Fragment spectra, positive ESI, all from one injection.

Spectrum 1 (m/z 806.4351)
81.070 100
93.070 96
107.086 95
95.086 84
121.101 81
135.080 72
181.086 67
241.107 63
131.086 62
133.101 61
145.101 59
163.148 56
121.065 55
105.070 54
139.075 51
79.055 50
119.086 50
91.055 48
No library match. No formula scored well. Low-mass fragments fit 107.086 C8H11+, 93.070 C7H9+, 81.070 C6H9+. RT 9.6 min.

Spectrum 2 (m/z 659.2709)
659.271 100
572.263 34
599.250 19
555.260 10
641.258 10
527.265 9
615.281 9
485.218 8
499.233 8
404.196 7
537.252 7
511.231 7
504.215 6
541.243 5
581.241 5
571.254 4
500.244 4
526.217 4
Best ion formula, uncertain: C35H39N4O9+. RT 9.6 min.

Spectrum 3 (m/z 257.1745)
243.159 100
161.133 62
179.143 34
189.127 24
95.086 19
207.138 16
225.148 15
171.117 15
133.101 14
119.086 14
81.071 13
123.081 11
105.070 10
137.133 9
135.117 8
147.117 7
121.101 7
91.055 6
Assigned ions: 243.159 C13H23O4+, 189.127 C13H17O+, 179.143 C12H19O+, 161.133 C12H17+. A weak lead: FA 13:2;O2 methyl ester, C14H24O4, [M+H]+. (p = 0.56). RT 9.6 min.

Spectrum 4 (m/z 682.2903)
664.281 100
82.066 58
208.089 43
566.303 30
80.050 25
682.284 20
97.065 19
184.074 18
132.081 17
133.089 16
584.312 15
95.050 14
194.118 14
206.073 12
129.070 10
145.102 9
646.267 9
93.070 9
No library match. No formula scored well. Mass differences fit H2O to 664.281. Low-mass fragments fit 97.065 C6H9O+, 82.066 C5H8N+, 80.050 C5H6N+. RT 9.6 min.

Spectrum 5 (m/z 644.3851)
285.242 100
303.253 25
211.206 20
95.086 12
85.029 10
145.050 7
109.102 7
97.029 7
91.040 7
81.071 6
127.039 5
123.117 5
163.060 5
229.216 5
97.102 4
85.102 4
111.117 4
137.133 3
Peaks explained: 303.253 C17H35O4+, 285.242 C17H33O3+, 211.206 C14H27O+, 95.086 C7H11+. Best ion formula, uncertain: C29H58NO14+. RT 9.6 min.

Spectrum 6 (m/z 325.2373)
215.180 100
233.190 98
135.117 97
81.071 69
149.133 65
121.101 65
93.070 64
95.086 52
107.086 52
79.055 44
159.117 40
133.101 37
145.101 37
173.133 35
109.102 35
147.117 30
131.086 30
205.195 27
Peaks explained: 233.190 C16H25O+, 215.180 C16H23+, 135.117 C10H15+, 81.071 C6H9+. Probably MG 16:3, C19H32O4, as [M+H]+. (p = 0.88). RT 9.6 min.

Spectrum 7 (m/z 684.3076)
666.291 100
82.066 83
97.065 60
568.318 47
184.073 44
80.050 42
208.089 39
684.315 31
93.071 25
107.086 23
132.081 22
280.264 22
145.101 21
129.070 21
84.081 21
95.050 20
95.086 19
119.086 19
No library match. No formula scored well. Low-mass fragments fit 97.065 C6H9O+, 82.066 C5H8N+, 80.050 C5H6N+. RT 9.7 min.

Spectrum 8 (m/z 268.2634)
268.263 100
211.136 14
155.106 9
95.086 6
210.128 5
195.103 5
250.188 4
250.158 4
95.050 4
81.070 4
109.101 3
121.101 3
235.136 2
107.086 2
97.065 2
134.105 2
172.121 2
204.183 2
Ion formula C17H34NO+; adduct and structure open. This scan alone may not settle the call. RT 9.7 min.

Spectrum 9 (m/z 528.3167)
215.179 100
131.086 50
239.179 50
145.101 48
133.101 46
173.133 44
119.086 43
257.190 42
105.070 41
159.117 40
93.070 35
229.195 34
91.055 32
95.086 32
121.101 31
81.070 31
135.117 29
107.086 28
Main product ions: 239.179 C18H23+, 215.179 C16H23+, 131.086 C10H11+. Best ion formula, uncertain: C27H46NO9+. (p = 0.60). RT 9.7 min.

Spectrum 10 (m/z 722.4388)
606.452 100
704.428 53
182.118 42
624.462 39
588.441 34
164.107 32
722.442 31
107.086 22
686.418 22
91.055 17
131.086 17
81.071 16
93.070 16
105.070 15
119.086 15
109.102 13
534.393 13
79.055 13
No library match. No formula scored well. Mass differences fit H3PO4 to 624.462. Low-mass fragments fit 164.107 C10H14NO+, 107.086 C8H11+, 91.055 C7H7+. Commonly read as 91.055 (benzyl or tropylium), though other structures fit. RT 9.7 min.

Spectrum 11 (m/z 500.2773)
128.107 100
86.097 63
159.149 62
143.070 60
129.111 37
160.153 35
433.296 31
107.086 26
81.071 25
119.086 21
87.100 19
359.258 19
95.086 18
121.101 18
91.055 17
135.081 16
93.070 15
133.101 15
A weak lead: LPE 20:5, C25H42NO7P, [M+H]+. This scan alone may not settle the call. (p = 0.65). RT 9.7 min.

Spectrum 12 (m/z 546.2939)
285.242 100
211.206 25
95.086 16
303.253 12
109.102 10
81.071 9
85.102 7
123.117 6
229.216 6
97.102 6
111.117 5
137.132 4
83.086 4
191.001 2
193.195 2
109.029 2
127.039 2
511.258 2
Main product ions: 285.242 C17H33O3+, 211.206 C14H27O+, 109.102 C8H13+, 95.086 C7H11+. A weak lead: SQMG 14:0, C23H44O11S, [M+NH4]+. (p = 0.67). RT 9.7 min.

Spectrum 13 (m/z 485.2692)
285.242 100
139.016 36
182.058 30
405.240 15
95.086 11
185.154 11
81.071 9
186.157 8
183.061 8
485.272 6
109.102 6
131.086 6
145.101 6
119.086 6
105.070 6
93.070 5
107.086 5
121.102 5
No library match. No formula scored well. Low-mass fragments fit 109.102 C8H13+, 95.086 C7H11+, 81.071 C6H9+. RT 9.7 min.

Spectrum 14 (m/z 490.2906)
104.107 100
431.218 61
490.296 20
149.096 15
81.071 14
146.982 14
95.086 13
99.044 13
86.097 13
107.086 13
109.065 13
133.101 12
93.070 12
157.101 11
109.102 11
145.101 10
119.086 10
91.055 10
Assigned ions: 431.218 C19H37NaO7P+, 149.096 C10H13O+, 104.107 C5H14NO+, 81.071 C6H9+. Probably LPC 14:0, C22H46NO7P, as [M+Na]+. (p = 0.74). RT 9.7 min.

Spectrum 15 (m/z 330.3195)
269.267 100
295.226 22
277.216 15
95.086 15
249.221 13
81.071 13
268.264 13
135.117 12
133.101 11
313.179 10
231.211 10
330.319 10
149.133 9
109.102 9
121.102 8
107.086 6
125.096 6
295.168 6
Best ion formula, uncertain: C19H41N2O2+. What was isolated is the M+1 isotope of that ion. RT 9.7 min.

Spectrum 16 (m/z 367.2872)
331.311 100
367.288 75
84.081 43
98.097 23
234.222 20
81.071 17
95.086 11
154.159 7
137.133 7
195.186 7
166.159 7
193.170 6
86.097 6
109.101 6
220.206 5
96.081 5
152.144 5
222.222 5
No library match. No formula scored well. Mass differences fit HCl to 331.311. Low-mass fragments fit 98.097 C6H12N+, 84.081 C5H10N+, 81.071 C6H9+. Commonly read as 84.081 (lysine or pipecolate immonium), though other structures fit. RT 9.7 min.

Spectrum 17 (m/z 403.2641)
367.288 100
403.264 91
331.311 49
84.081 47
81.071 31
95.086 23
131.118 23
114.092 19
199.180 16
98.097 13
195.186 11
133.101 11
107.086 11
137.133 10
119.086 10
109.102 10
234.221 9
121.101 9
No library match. No formula scored well. Mass differences fit HCl to 367.288. Low-mass fragments fit 95.086 C7H11+, 84.081 C5H10N+, 81.071 C6H9+. Commonly read as 84.081 (lysine or pipecolate immonium), though other structures fit. RT 9.8 min.

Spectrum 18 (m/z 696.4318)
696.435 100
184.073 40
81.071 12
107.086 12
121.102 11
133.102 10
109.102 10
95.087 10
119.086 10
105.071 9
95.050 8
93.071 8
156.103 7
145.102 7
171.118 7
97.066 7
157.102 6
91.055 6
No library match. No formula scored well. Low-mass fragments fit 119.086 C9H11+, 109.102 C8H13+, 107.086 C8H11+. RT 9.8 min.

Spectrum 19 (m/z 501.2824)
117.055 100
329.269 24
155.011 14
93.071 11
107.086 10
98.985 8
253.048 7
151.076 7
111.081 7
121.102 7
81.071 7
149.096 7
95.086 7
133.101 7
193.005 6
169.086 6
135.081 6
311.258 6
Fragments: 329.269 C19H37O4+, 155.011 C3H8O5P+, 117.055 C5H9O3+, 107.086 C8H11+, 98.985 H4O4P+, 93.071 C7H9+. A weak lead: LPG 16:0;O, C22H45O10P, [M+H]+. (p = 0.69). RT 9.8 min.

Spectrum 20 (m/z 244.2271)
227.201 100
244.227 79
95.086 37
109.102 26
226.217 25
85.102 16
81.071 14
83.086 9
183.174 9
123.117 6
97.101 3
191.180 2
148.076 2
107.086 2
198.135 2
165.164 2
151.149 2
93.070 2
Tentatively N-lauroylethanolamine, CCCCCCCCCCCC(=O)NCCO or a related isomer (C14H29NO2, [M+H]+). (p = 0.52). RT 9.8 min.
Ranked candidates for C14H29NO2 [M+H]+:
N-lauroylethanolamine, CCCCCCCCCCCC(=O)NCCO: 0.52
N-(3-hydroxypropyl)undecanamide, CCCCCCCCCCC(=O)NCCCO: 0.11
2-aminoethyl dodecanoate, CCCCCCCCCCCC(=O)OCCN: 0.05
none of these: 0.32

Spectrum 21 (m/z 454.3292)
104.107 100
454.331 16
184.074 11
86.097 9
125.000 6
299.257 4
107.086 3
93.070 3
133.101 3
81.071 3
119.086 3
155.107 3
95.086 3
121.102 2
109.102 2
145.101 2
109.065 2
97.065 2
Probably LPC O-14:0, C22H48NO6P, as [M+H]+. (p = 0.75). RT 9.8 min.

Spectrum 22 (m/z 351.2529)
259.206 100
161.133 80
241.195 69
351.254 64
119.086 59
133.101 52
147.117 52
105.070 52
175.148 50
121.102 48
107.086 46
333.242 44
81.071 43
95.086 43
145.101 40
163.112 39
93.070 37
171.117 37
Probably MG 18:4, C21H34O4, as [M+H]+. (p = 0.70). RT 9.9 min.

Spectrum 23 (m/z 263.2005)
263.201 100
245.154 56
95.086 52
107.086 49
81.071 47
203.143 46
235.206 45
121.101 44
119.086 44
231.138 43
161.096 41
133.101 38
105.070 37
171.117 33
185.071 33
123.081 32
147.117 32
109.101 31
Ion formula C17H27O2+; adduct and structure open. (p = 1.00). RT 9.9 min.

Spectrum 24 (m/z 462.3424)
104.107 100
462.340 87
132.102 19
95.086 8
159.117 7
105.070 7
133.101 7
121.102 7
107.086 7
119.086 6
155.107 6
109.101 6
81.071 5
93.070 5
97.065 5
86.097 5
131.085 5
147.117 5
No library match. Tentative formulas, best first: C24H48NO7+, score 0.71. Assuming C24H48NO7+: fragments: 159.117 C12H15+, 105.070 C8H9+, 95.086 C7H11+. RT 9.9 min.

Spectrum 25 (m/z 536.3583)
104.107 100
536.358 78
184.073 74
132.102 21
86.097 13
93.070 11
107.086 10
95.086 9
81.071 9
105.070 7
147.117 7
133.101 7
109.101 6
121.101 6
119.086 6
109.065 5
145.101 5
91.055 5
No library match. Tentative formulas, best first: C30H50NO7+, score 0.88. Low-mass fragments fit 132.102 C6H14NO2+, 104.107 C5H14NO+, 86.097 C5H12N+. Commonly read as 104.107 (choline), though other structures fit. RT 9.9 min.

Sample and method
Source given for the study: environmental samples
Instrument: Q Exactive
Preparation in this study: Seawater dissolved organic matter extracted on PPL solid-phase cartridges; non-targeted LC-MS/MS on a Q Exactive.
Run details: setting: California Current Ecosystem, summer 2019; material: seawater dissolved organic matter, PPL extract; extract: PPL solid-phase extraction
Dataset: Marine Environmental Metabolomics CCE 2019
